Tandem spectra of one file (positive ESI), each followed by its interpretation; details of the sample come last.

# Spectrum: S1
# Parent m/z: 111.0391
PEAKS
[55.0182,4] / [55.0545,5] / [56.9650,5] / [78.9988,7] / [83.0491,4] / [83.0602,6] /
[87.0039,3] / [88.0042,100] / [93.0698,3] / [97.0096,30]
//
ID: No confident formula. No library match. Retention 400 s.

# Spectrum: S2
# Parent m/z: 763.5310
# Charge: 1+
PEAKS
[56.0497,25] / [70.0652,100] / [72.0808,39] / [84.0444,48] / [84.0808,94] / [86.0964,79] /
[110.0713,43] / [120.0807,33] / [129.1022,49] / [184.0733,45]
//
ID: Fragments with one fitting formula: 129.1022 C6H13N2O+, 120.0807 C8H10N+, 110.0713 C5H8N3+, 86.0964 C5H12N+, 84.0808 C5H10N+, 84.0444 C4H6NO+, 72.0808 C4H10N+, 70.0652 C4H8N+, 56.0497 C3H6N+. Possible markers: 120.0807 (phenylalanine immonium), 110.0713 (histidine immonium), 84.0808 (lysine or pipecolate immonium). No confident formula. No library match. Retention 355 s.

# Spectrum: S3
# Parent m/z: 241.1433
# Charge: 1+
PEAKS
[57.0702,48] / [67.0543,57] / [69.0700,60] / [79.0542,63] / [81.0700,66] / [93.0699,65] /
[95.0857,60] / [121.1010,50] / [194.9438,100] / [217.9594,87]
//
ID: Best ion formula, uncertain: C13H21O4+. Retention 382 s.
Peak assignments: 57.0702 C4H9+; 67.0543 C5H7+; 69.0700 C5H9+; 79.0542 C6H7+; 81.0700 C6H9+; 93.0699 C7H9+; 95.0857 C7H11+; 121.1010 C9H13+

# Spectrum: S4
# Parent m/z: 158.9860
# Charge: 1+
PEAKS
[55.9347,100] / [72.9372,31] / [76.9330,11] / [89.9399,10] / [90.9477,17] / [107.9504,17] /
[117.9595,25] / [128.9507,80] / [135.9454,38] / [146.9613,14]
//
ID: Likely inorganic or metal-containing ion. Retention 376 s.

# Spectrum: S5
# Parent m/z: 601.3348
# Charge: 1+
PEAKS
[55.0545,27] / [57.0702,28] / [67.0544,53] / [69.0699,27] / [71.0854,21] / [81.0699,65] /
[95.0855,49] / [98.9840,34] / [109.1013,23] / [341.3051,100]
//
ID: Fragments with one fitting formula: 109.1013 C8H13+, 95.0855 C7H11+, 81.0699 C6H9+, 71.0854 C5H11+, 69.0699 C5H9+, 67.0544 C5H7+, 57.0702 C4H9+, 55.0545 C4H7+. No confident formula. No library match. Retention 356 s.

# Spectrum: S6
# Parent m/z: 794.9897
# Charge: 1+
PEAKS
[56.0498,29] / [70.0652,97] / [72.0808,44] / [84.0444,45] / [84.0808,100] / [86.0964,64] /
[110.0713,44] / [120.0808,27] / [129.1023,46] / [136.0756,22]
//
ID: Fragments with one fitting formula: 136.0756 C8H10NO+, 129.1023 C6H13N2O+, 120.0808 C8H10N+, 110.0713 C5H8N3+, 86.0964 C5H12N+, 84.0808 C5H10N+, 84.0444 C4H6NO+, 72.0808 C4H10N+, 70.0652 C4H8N+, 56.0498 C3H6N+. Possible markers: 136.0756 (tyrosine immonium), 120.0808 (phenylalanine immonium), 110.0713 (histidine immonium). No confident formula. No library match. Retention 361 s.

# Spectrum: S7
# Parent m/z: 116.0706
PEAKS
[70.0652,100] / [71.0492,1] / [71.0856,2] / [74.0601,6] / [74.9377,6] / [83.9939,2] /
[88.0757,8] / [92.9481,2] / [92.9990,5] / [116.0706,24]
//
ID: [M+H]+ of C5H9NO2, probably Proline, O=C(O)C1CCCN1. Class: Carboxylic acids and derivatives. Retention 363 s.
Peak assignments: 70.0652 C4H8N+ pyrrolinium (proline/pyrrolidine immonium); 74.0601 C3H8NO+; 88.0757 C4H10NO+; 116.0706 precursor
Chance of each structure for C5H9NO2 [M+H]+: Proline, O=C(O)C1CCCN1, p=0.77; 2-(prop-1-enylamino)acetic acid, CC=CNCC(=O)O, p=0.03; other, p=0.20

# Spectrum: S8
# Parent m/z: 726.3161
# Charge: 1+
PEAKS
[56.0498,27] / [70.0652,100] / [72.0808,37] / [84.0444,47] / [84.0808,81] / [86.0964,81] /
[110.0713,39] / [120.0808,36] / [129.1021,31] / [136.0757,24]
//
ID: Fragments with one fitting formula: 136.0757 C8H10NO+, 129.1021 C6H13N2O+, 120.0808 C8H10N+, 110.0713 C5H8N3+, 86.0964 C5H12N+, 84.0808 C5H10N+, 84.0444 C4H6NO+, 72.0808 C4H10N+, 70.0652 C4H8N+, 56.0498 C3H6N+. Possible markers: 136.0757 (tyrosine immonium), 120.0808 (phenylalanine immonium), 110.0713 (histidine immonium). Candidate ion formulas, none certain: C44H44N3O7+ 0.10. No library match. Retention 351 s.

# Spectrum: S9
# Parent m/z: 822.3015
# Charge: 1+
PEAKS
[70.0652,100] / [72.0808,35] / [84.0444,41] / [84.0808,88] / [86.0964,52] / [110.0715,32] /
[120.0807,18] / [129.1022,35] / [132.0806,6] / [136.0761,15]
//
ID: Fragments with one fitting formula: 136.0761 C8H10NO+, 132.0806 C9H10N+, 129.1022 C6H13N2O+, 120.0807 C8H10N+, 110.0715 C5H8N3+, 86.0964 C5H12N+, 84.0808 C5H10N+, 84.0444 C4H6NO+, 72.0808 C4H10N+, 70.0652 C4H8N+. Possible markers: 120.0807 (phenylalanine immonium), 110.0715 (histidine immonium), 86.0964 (leucine or isoleucine immonium). No confident formula. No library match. Retention 364 s.

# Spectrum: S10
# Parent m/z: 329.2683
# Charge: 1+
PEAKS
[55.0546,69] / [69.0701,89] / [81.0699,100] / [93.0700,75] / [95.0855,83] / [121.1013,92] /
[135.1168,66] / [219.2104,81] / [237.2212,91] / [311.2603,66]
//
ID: A weak lead: MG 16:1, C19H36O4, [M+H]+. Retention 386 s.
Peak assignments: 55.0546 C4H7+; 69.0701 C5H9+; 81.0699 C6H9+; 93.0700 C7H9+; 95.0855 C7H11+; 121.1013 C9H13+; 135.1168 C10H15+; 219.2104 C16H27+; 237.2212 C16H29O+

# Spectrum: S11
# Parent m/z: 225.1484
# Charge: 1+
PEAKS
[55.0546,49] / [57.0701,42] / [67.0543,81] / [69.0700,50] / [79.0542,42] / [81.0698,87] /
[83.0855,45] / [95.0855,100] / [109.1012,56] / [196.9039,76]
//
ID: C13H21O3+; most likely C13H20O3 as [M+H]+. No structure assigned. Retention 397 s.
Peak assignments: 55.0546 C4H7+; 57.0701 C4H9+; 67.0543 C5H7+; 69.0700 C5H9+; 79.0542 C6H7+; 81.0698 C6H9+; 83.0855 C6H11+; 95.0855 C7H11+; 109.1012 C8H13+

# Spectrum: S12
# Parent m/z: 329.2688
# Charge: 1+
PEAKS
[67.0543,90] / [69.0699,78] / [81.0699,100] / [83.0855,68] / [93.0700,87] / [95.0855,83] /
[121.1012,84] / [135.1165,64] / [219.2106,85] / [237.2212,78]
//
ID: A weak lead: MG 16:1, C19H36O4, [M+H]+. Retention 353 s.
Peak assignments: 67.0543 C5H7+; 69.0699 C5H9+; 81.0699 C6H9+; 83.0855 C6H11+; 93.0700 C7H9+; 95.0855 C7H11+; 121.1012 C9H13+; 135.1165 C10H15+; 219.2106 C16H27+; 237.2212 C16H29O+

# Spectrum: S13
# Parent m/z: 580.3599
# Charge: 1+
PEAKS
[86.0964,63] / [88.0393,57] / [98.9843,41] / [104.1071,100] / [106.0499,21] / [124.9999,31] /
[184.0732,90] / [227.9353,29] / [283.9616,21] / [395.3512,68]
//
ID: A weak lead: LPS 22:1, C28H54NO9P, [M+H]+. Retention 358 s.
Peak assignments: 86.0964 C5H12N+; 88.0393 C3H6NO2+; 98.9843 H4O4P+; 104.1071 C5H14NO+; 106.0499 C3H8NO3+; 124.9999 C2H6O4P+; 184.0732 C5H15NO4P+; 395.3512 C25H47O3+

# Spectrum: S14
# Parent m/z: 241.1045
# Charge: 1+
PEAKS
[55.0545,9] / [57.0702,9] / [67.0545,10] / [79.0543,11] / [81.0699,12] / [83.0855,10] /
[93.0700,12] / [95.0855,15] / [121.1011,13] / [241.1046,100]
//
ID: Best ion formula, uncertain: C10H18NaO5+. Retention 369 s.
Peak assignments: 55.0545 C4H7+; 57.0702 C4H9+; 67.0545 C5H7+; 79.0543 C6H7+; 81.0699 C6H9+; 83.0855 C6H11+; 93.0700 C7H9+; 95.0855 C7H11+; 121.1011 C9H13+; 241.1046 precursor

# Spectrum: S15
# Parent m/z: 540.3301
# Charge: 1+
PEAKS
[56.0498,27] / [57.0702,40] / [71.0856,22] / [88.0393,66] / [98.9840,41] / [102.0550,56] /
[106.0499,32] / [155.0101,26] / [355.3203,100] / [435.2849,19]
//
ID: Likely the lipid LPS 19:0 (C25H50NO9P, [M+H]+). Retention 345 s.
Peak assignments: 56.0498 C3H6N+; 57.0702 C4H9+; 71.0856 C5H11+; 88.0393 C3H6NO2+; 98.9840 H4O4P+; 102.0550 C4H8NO2+; 106.0499 C3H8NO3+; 155.0101 C3H8O5P+; 355.3203 C22H43O3+

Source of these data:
Species: Mus musculus
Acquired on: Q Exactive
Study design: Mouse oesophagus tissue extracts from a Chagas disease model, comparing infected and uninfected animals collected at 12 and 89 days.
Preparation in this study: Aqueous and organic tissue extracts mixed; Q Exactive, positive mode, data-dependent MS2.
Method: Q Exactive, positive mode, ddMS2
Extract: aqueous and organic extracts mixed
Material: oesophagus tissue
Dataset: Mice GIMap Oesophagus Positive
MassIVE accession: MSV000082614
